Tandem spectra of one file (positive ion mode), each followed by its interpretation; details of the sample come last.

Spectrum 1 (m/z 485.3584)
302.1961 | 100 [C15H28NO5+ loss of C11H21NO]
424.3055 | 15 [C24H42NO5+ loss of C2H7NO]
184.1697 | 14 [C11H22NO+]
385.2702 | 10 [C20H37N2O5+ loss of C6H12O]
449.3110 | 4
345.2400 | 2
373.4207 | 2
347.8801 | 2
365.1606 | 2
233.2661 | 2
141.9310 | 2
168.8709 | 1
412.3737 | 1
161.8365 | 1
Best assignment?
Tentative composition C26H49N2O6+. tR 21.4 min.
Structure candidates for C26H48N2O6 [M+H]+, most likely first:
0.09 CC1(C)CC(OC(=O)CCC(=O)OC2CC(C)(C)N(CCO)C(C)(C)C2)CC(C)(C)N1CCO
0.09 CCON1C(C)(C)CC(OC(=O)CCC(=O)OC2CC(C)(C)N(OCC)C(C)(C)C2)CC1(C)C
0.04 CC(O)N1C(C)(C)CC(OC(=O)CCC(=O)OC2CC(C)(C)N(C(C)O)C(C)(C)C2)CC1(C)C
0.03 CC1(C)CC(O)CC(C)(C)N1CCOC(=O)CCC(=O)OCCN1C(C)(C)CC(O)CC1(C)C (in silico)
0.75 none of these

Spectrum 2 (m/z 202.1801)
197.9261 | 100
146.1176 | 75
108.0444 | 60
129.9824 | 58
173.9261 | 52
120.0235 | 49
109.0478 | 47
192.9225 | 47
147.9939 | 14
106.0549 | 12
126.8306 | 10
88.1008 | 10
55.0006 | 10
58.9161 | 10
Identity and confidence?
Composition C11H24NO2+; not identified further. tR 21.6 min.

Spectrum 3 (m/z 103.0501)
86.0236 | 100 [C3H4NO2+ loss of NH3]
75.0552 | 23 [C2H7N2O+ loss of CO]
76.0649 | 6
100.0779 | 6
98.1290 | 5
58.8912 | 5
60.9363 | 5
84.9459 | 5
Which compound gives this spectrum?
C3H7N2O2+; most likely C3H6N2O2 as [M+H]+. No structure assigned. tR 22.0 min.
Structure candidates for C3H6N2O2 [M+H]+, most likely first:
0.14 Malonamide, NC(=O)CC(N)=O
0.86 none of these

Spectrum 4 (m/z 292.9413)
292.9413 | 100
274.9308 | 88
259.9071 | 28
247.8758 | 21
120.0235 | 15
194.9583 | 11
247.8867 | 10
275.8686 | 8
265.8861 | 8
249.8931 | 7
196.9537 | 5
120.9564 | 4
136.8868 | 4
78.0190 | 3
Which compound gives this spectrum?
Likely inorganic or metal-containing ion. tR 22.0 min.

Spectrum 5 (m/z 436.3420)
391.2842 | 100 [C24H39O4+ loss of C2H7N]
337.2317 | 44
336.2281 | 28 [C20H32O4+•]
337.9724 | 27
120.0236 | 20
418.3248 | 18
226.1918 | 12
227.1953 | 11
324.9114 | 9
322.9168 | 8
421.8432 | 8
209.1658 | 8
418.7696 | 7
389.8516 | 6
Annotation?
Tentative composition C26H46NO4+. tR 22.1 min.

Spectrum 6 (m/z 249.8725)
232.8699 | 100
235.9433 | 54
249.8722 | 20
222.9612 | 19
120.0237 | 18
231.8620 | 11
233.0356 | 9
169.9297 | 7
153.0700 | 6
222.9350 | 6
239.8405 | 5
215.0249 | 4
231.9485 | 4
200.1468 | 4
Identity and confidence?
Likely inorganic or metal-containing ion. tR 22.3 min.

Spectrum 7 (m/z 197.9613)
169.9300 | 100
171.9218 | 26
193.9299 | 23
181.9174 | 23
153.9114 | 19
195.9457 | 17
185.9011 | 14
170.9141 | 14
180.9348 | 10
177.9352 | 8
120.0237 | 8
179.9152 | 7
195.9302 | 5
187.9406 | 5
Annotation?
Likely inorganic or metal-containing ion. tR 22.3 min.

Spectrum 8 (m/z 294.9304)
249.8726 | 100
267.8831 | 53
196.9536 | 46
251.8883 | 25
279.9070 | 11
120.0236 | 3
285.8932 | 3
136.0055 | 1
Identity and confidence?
Likely inorganic or metal-containing ion. tR 22.4 min.

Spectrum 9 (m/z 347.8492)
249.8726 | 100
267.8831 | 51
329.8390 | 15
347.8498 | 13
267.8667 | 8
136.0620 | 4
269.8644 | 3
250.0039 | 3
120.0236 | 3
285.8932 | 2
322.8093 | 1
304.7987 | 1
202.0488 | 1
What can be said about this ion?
Likely inorganic or metal-containing ion. tR 22.4 min.

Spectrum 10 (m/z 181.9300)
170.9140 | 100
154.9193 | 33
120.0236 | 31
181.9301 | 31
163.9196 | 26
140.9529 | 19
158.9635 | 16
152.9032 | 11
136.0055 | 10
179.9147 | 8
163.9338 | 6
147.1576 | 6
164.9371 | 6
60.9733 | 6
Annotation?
Likely inorganic or metal-containing ion. tR 22.5 min.

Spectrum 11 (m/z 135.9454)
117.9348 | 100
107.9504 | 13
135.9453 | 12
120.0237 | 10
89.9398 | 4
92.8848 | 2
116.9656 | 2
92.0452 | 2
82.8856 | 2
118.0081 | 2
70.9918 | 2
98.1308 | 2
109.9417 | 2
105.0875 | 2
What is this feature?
Likely inorganic or metal-containing ion. tR 22.6 min.

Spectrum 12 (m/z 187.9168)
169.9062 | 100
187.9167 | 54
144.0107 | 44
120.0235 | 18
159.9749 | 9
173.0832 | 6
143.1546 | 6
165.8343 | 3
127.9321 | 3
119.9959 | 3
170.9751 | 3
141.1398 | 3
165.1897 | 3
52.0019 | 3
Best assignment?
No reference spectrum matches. Formula: undetermined. Mass differences fit H2O to 169.9062. tR 23.2 min.

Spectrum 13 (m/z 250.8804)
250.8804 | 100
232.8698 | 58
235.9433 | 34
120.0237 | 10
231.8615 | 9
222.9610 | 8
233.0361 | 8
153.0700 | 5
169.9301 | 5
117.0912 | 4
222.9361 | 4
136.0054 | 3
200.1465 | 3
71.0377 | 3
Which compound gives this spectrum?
Likely inorganic or metal-containing ion. tR 23.3 min.

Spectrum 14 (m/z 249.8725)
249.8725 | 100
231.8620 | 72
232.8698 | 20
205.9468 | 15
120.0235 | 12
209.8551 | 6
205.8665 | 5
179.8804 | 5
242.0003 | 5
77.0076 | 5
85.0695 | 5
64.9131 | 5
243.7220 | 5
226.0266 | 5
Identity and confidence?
Likely inorganic or metal-containing ion. tR 23.3 min.

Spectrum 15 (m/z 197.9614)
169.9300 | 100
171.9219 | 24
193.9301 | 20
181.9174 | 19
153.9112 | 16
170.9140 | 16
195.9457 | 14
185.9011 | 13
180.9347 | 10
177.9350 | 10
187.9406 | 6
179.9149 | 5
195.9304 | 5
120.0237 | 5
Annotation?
Likely inorganic or metal-containing ion. tR 23.4 min.

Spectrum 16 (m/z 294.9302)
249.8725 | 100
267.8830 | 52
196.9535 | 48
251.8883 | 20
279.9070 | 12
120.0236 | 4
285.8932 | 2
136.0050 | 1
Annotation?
Likely inorganic or metal-containing ion. tR 23.4 min.

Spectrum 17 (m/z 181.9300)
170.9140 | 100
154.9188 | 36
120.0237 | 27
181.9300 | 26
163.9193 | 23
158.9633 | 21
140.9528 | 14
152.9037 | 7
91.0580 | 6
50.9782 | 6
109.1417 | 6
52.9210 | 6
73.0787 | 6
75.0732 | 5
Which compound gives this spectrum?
Likely inorganic or metal-containing ion. tR 23.6 min.

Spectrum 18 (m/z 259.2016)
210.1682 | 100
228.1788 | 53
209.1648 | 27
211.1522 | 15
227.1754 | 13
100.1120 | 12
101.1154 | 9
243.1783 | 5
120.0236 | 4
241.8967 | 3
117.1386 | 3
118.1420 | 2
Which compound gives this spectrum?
C13H27N2O3+; most likely C13H26N2O3 as [M+H]+. No structure assigned. Some main peaks are unassigned, so the spectrum may be mixed. tR 23.6 min.

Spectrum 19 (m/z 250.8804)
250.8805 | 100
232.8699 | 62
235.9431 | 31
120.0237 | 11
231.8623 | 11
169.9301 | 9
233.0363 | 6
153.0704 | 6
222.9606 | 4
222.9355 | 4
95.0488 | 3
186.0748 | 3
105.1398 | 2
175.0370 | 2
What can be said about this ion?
Likely inorganic or metal-containing ion. tR 24.3 min.

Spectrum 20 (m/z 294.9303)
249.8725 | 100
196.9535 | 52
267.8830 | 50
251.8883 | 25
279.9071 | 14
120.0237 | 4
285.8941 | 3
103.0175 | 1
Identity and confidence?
Likely inorganic or metal-containing ion. tR 24.4 min.

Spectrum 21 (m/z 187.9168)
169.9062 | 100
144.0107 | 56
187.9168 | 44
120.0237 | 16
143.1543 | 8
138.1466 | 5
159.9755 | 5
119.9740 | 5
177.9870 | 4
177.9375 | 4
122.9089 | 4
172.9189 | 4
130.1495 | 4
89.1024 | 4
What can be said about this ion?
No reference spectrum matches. Formula: undetermined. Mass differences fit H2O to 169.9062. tR 24.4 min.

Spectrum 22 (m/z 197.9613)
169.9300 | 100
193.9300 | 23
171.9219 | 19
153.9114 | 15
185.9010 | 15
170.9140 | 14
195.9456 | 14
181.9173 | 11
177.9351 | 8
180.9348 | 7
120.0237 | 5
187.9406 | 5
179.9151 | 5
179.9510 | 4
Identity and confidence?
Likely inorganic or metal-containing ion. tR 24.4 min.

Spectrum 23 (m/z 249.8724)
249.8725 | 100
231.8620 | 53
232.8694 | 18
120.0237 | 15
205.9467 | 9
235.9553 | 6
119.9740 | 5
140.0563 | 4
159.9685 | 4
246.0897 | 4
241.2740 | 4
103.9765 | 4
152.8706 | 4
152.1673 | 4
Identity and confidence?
Likely inorganic or metal-containing ion. tR 24.5 min.

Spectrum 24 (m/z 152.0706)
111.0440 | 100 [C6H7O2+ loss of C2H3N]
125.0598 | 32 [C7H9O2+ loss of HCN]
120.0237 | 28
135.0441 | 22 [C8H7O2+ loss of NH3]
108.0886 | 10
107.0420 | 8
70.0831 | 7
65.9035 | 7
133.1671 | 6
65.9305 | 6
143.9619 | 6
140.0953 | 6
90.1252 | 6
108.1061 | 5
What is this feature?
Tentative composition C8H10NO2+. The call may need more than this one scan. tR 24.6 min.

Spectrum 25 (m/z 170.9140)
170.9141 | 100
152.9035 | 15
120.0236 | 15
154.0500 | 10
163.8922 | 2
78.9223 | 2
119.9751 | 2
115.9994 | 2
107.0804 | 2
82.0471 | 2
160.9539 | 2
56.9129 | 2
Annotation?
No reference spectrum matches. Formula: undetermined. Mass differences fit H2O to 152.9035. tR 24.8 min.

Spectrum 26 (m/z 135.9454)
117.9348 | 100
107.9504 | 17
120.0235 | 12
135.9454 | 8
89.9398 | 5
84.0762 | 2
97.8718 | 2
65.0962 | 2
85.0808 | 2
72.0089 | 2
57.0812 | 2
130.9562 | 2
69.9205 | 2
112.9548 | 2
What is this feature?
Likely inorganic or metal-containing ion. tR 24.9 min.

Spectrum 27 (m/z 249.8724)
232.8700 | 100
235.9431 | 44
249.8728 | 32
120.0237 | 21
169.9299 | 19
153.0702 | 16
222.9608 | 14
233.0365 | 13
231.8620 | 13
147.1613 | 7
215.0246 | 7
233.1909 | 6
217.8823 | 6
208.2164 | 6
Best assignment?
Likely inorganic or metal-containing ion. tR 25.4 min.

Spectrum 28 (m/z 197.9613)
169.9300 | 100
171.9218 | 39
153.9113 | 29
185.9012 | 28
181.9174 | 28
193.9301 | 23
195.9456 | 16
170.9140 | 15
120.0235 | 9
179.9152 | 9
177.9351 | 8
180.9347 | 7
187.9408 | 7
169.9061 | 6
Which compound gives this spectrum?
Likely inorganic or metal-containing ion. tR 25.5 min.

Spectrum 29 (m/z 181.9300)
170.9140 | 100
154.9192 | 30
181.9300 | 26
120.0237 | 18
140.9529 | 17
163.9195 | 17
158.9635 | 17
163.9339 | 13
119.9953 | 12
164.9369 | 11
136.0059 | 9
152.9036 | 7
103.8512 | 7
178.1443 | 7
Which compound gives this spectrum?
Likely inorganic or metal-containing ion. tR 25.6 min.

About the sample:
Source given for the study: environmental samples
Instrument: LTQ Orbitrap Velos Pro
Study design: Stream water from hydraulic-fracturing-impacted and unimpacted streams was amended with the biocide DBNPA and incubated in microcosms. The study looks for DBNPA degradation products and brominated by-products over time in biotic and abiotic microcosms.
Microcosm type: biotic
Health: hydraulic fracturing unimpacted
Time: day 14
Material: stream water
Setting: East Elk stream
Treatment: DBNPA biocide
Data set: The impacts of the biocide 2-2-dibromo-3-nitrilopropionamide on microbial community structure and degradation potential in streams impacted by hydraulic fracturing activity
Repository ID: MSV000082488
